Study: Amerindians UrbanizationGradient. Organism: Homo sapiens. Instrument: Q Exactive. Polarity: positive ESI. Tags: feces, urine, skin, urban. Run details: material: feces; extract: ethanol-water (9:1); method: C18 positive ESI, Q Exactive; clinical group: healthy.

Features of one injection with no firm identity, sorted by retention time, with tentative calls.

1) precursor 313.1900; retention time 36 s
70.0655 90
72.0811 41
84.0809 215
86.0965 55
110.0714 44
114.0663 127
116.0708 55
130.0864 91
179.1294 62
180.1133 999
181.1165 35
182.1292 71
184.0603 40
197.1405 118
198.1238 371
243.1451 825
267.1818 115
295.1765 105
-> By mass alone: 116.0708 C5H10NO2+, 86.0965 C5H12N+, 84.0809 C5H10N+, 70.0655 C4H8N+. Often a marker: 84.0809 (lysine or pipecolate immonium); isomers are possible.

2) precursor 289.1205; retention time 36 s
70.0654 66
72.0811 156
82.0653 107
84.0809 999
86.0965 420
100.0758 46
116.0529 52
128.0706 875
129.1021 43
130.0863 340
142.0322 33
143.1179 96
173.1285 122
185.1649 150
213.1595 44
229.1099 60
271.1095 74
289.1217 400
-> Ranked ion formulas (unconfirmed): C12H21N2O4S+ (97% of fragment height). By mass alone: 86.0965 C5H12N+, 84.0809 C5H10N+, 82.0653 C5H8N+, 72.0811 C4H10N+, 70.0654 C4H8N+. Often a marker: 86.0965 (leucine or isoleucine immonium), 84.0809 (lysine or pipecolate immonium); isomers are possible.

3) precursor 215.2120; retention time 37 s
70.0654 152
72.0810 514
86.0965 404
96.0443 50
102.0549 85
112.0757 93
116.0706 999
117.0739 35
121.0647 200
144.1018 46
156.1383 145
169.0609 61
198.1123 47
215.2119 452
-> Ion formula probably C12H27N2O+.
Assigned peaks: 70.0654 = C4H8N+ (C8H19NO lost) | 72.0810 = C4H10N+ (C8H17NO lost) | 86.0965 = C5H12N+ (C7H15NO lost) | 112.0757 = C6H10NO+ (C6H17N lost) | 156.1383 = C9H18NO+ (C3H9N lost) | 215.2119 = precursor
Ranked candidates for C12H27N2O [M]+: CC(C)C(=O)NCCCCC[N+](C)(C)C (in silico) (8%) | CCCC(=O)NCCCCC[N+](C)(C)C (in silico) (8%) | other (84%)

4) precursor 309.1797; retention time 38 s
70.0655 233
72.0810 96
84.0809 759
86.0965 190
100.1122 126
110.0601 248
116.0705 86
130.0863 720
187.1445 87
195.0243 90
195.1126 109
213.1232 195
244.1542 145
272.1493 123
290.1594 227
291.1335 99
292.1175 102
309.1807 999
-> Ion formula probably C16H25N2O4+.
Assigned peaks: 70.0655 = C4H8N+ | 72.0810 = C4H10N+ | 84.0809 = C5H10N+ | 86.0965 = C5H12N+ | 100.1122 = C6H14N+ | 110.0601 = C6H8NO+ (C10H17NO3 lost) | 116.0705 = C5H10NO2+ (C11H15NO2 lost) | 130.0863 = C6H12NO2+ (C10H13NO2 lost) | 187.1445 = C9H19N2O2+ (C7H6O2 lost) | 195.1126 = C10H15N2O2+ (C6H10O2 lost) | 213.1232 = C10H17N2O3+ (C6H8O lost) | 244.1542 = C12H22NO4+ (C4H3N lost) | 309.1807 = precursor

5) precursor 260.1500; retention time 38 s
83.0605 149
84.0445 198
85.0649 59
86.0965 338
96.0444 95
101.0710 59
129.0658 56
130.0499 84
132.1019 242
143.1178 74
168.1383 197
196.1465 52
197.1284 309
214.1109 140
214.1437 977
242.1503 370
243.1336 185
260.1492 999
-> Ion formula probably C12H22NO5+. Class: Carboxylic acids and derivatives.
Assigned peaks: 84.0445 = C4H6NO+ (C8H16O4 lost) | 85.0649 = C5H9O+ (C7H13NO4 lost) | 86.0965 = C5H12N+ (C7H10O5 lost) | 96.0444 = C5H6NO+ (C7H16O4 lost) | 130.0499 = C5H8NO3+ (C7H14O2 lost) | 132.1019 = C6H14NO2+ (C6H8O3 lost) | 168.1383 = C10H18NO+ (C2H4O4 lost) | 214.1437 = C11H20NO3+ (CH2O2 lost) | 260.1492 = precursor

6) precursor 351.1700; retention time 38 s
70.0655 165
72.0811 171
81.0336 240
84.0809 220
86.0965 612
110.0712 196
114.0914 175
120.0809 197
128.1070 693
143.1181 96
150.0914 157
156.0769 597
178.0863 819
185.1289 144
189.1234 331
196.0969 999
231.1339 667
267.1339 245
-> By mass alone: 120.0809 C8H10N+, 86.0965 C5H12N+, 84.0809 C5H10N+, 72.0811 C4H10N+, 70.0655 C4H8N+. Often a marker: 120.0809 (phenylalanine immonium), 86.0965 (leucine or isoleucine immonium), 84.0809 (lysine or pipecolate immonium); isomers are possible.

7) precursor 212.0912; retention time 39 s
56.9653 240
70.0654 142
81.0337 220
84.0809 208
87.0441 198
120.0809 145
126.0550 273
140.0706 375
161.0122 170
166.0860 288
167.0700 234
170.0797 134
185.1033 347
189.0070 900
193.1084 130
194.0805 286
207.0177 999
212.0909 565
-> Likely formula C10H13NO4 ([M+H]+, ion C10H14NO4+).

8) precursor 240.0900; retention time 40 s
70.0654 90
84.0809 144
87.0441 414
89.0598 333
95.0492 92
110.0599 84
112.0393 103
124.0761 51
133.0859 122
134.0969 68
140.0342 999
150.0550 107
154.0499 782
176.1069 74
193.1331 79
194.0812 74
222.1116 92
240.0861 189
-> By mass alone: 134.0969 C9H12N+, 89.0598 C4H9O2+, 87.0441 C4H7O2+, 84.0809 C5H10N+, 70.0654 C4H8N+. Often a marker: 89.0598 (polyethylene glycol unit); isomers are possible.
